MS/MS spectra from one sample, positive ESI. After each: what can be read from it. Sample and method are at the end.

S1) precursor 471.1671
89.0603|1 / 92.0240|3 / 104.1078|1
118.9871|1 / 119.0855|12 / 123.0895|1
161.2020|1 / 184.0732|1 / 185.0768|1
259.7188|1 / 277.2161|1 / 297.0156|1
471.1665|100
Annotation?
By mass alone: 119.0855 C9H11+, 92.0240 C4H2N3+, 89.0603 C4H9O2+. RT 182 s.

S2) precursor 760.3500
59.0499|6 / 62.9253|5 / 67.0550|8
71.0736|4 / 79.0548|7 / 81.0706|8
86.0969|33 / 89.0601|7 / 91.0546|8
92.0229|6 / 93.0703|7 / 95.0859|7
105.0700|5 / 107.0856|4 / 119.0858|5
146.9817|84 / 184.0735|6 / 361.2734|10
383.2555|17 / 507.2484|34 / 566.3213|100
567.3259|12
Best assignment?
By mass alone: 105.0700 C8H9+, 95.0859 C7H11+, 93.0703 C7H9+, 91.0546 C7H7+, 89.0601 C4H9O2+, 86.0969 C5H12N+, 81.0706 C6H9+, 79.0548 C6H7+. RT 180 s.

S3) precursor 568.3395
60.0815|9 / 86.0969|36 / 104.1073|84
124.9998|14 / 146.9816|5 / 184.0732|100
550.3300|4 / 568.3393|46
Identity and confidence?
Tentatively the lipid LPC 22:6 (C30H50NO7P, [M+H]+). RT 181 s.
Peak formulas, by exact mass: 60.0815: C3H10N+ | 86.0969: C5H12N+ | 104.1073: C5H14NO+ | 124.9998: C2H6O4P+ | 184.0732: C5H15NO4P+ | 550.3300: C30H49NO6P+ loss of H2O | 568.3393: precursor

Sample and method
Organism or sample type: Homo sapiens
Mass spectrometer: Q-Exactive MS
Study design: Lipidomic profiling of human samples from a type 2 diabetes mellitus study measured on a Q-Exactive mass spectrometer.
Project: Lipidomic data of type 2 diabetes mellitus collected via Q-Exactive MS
Keywords: metabolomics
MassIVE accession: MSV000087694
